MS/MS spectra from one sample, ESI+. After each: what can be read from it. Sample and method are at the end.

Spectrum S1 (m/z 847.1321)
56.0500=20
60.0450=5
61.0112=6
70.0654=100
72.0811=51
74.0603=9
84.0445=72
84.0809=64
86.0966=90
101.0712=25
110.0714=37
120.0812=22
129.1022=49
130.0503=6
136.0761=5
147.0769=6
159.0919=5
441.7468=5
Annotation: By mass alone: 159.0919 C10H11N2+, 147.0769 C5H11N2O3+, 136.0761 C8H10NO+, 130.0503 C5H8NO3+, 129.1022 C6H13N2O+, 120.0812 C8H10N+, 110.0714 C5H8N3+, 101.0712 C4H9N2O+, 86.0966 C5H12N+, 84.0809 C5H10N+, 84.0445 C4H6NO+, 74.0603 C3H8NO+, 72.0811 C4H10N+, 70.0654 C4H8N+, 60.0450 C2H6NO+, 56.0500 C3H6N+. Possible markers: 120.0812 (phenylalanine immonium), 110.0714 (histidine immonium), 86.0966 (leucine or isoleucine immonium). Retention time: 342 s.

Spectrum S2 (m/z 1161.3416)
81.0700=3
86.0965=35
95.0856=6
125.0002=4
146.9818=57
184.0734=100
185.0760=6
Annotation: By mass alone: 95.0856 C7H11+, 86.0965 C5H12N+. Retention time: 558 s.

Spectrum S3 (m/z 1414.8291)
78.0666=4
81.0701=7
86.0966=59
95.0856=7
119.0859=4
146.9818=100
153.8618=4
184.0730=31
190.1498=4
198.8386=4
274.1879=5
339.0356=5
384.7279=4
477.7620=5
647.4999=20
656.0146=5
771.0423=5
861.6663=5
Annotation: By mass alone: 95.0856 C7H11+, 86.0966 C5H12N+, 81.0701 C6H9+. Retention time: 530 s.

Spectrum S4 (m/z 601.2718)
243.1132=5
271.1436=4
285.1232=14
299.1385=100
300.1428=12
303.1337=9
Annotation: Tentative formulas, best first: C26H41N4O12+ 0.12. Retention time: 293 s.

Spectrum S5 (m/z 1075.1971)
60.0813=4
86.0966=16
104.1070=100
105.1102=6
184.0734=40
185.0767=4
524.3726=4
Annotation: By mass alone: 104.1070 C5H14NO+, 86.0966 C5H12N+. Possible markers: 104.1070 (choline). Retention time: 415 s.

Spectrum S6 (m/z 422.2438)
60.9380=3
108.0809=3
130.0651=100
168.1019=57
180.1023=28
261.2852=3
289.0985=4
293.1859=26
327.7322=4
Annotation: C25H32N3O3+; most likely C25H31N3O3 as [M+H]+. No structure assigned. Retention time: 293 s.
Annotated peaks: m/z 130.0651 C9H8N+; m/z 168.1019 C9H14NO2+; m/z 180.1023 C10H14NO2+; m/z 293.1859 C16H25N2O3+
